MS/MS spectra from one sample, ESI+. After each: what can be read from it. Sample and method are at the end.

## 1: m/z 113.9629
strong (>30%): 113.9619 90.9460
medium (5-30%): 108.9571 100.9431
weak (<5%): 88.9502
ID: Likely inorganic or metal-containing ion. A better scan would help confirm this. Estimated probability 0.77. Retention time: 24 s.

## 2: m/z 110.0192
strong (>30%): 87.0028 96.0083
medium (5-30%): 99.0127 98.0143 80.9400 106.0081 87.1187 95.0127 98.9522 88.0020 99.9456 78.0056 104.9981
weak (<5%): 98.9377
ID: Probably not a sample metabolite as such: magnesium adduct ion, MgC2H7O2Na+. A better scan would help confirm this. Estimated probability 0.80. Retention time: 31 s.

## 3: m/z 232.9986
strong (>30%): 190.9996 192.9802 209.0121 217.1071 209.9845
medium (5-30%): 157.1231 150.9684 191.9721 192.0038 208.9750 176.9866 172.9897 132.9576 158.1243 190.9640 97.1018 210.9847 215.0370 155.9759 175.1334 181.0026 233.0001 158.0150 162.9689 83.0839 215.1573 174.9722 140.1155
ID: Not annotated. Retention time: 47 s.

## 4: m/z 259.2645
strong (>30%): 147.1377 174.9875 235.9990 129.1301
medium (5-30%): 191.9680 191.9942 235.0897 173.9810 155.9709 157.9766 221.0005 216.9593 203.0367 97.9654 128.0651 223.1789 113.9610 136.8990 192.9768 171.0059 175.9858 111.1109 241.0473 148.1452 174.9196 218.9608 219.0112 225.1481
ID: Unknown. Retention time: 54 s.

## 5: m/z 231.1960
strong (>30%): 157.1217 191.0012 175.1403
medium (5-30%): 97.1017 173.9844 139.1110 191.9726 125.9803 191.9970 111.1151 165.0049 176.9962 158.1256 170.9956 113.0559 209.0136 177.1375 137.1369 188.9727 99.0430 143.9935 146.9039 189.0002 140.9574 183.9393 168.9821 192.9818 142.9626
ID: No annotation. Retention time: 56 s.

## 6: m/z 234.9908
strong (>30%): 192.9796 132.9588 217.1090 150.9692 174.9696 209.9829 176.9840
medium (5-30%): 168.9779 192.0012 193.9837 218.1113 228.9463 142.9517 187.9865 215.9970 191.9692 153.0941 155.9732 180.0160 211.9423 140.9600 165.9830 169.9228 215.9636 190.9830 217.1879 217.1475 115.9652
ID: Neutral losses: C2H2O to 192.9796, C2H4O2 to 174.9696. Retention time: 64 s.

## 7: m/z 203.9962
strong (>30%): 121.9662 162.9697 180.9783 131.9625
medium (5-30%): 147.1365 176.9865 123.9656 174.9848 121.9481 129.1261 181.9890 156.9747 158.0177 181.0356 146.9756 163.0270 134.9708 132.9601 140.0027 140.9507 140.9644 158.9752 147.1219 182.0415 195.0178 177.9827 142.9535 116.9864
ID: Neutral losses: HCN to 176.9865. Retention time: 67 s.

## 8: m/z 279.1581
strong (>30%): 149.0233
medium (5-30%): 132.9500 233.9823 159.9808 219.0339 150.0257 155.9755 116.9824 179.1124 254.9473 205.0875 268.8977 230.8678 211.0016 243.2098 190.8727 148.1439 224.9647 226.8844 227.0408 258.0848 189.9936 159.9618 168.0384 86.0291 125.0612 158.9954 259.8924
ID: Fragments: 205.0875 C12H13O3+, 149.0233 C8H5O3+, 125.0612 C7H9O2+. Best ion formula, uncertain: C16H23O4+. Some main peaks are unassigned, so the spectrum may be mixed. Retention time: 78 s.

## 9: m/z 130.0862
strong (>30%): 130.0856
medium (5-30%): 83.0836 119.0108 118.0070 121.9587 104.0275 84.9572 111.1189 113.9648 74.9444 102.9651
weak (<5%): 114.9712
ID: Best ion formula, uncertain: C6H12NO2+. Retention time: 79 s.

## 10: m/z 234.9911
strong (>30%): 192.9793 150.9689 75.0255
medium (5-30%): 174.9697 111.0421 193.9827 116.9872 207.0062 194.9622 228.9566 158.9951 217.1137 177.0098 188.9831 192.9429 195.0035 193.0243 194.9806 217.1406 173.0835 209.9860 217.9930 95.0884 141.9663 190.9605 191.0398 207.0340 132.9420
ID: Neutral losses: C2H2O to 192.9793, C3H6 to 192.9429, C2H4O2 to 174.9697. Ranked ion formulas (unconfirmed): C7H7O7S+, score 0.20. Retention time: 99 s.

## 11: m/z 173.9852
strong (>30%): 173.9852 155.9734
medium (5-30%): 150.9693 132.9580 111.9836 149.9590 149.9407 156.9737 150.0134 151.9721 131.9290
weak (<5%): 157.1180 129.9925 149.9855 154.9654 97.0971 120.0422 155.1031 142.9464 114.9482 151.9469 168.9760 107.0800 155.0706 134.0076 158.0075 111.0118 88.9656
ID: Likely inorganic or metal-containing ion. Estimated probability 0.80. Retention time: 102 s.

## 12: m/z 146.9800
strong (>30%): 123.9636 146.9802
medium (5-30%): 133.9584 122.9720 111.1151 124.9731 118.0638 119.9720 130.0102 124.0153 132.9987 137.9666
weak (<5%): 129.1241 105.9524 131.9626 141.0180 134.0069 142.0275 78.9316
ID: Likely inorganic or metal-containing ion. Estimated probability 0.80. Retention time: 106 s.

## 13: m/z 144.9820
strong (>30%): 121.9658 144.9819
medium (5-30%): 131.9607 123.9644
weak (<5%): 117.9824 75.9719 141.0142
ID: Likely inorganic or metal-containing ion. Estimated probability 0.80. Retention time: 113 s.

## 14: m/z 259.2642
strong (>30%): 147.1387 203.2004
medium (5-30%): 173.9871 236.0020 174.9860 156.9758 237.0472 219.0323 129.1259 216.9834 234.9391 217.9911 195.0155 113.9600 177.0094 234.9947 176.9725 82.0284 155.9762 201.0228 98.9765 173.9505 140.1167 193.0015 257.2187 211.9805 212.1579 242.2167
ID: Neutral losses: C4H8 to 203.2004. Retention time: 140 s.

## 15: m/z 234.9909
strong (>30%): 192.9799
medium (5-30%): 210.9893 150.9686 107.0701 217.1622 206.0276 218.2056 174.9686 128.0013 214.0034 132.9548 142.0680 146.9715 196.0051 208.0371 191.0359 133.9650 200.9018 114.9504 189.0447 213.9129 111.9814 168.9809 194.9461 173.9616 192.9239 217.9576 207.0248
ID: Neutral losses: C2H2O to 192.9799, C2H4O2 to 174.9686. Retention time: 142 s.

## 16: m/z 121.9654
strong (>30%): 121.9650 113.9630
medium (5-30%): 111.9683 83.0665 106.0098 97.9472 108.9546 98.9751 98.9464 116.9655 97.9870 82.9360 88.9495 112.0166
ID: Likely inorganic or metal-containing ion. A better scan would help confirm this. Estimated probability 0.78. Retention time: 142 s.

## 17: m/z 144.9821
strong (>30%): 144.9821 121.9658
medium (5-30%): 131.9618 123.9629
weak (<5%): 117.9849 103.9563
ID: Likely inorganic or metal-containing ion. Estimated probability 0.80. Retention time: 147 s.

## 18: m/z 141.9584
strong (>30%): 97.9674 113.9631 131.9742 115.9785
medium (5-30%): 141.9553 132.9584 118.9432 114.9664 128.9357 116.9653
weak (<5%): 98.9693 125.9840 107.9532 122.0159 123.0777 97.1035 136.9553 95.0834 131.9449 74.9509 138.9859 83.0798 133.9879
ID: Likely inorganic or metal-containing ion. Estimated probability 0.80. Retention time: 148 s.

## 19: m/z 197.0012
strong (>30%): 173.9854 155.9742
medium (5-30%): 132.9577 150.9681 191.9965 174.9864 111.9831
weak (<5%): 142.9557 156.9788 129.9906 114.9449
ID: Likely inorganic or metal-containing ion. Estimated probability 0.80. Retention time: 149 s.

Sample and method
MS platform: maXis
This injection: run type: blank
Data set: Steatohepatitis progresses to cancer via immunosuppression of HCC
Tags: HCC, NAFLD, NASH
Accession: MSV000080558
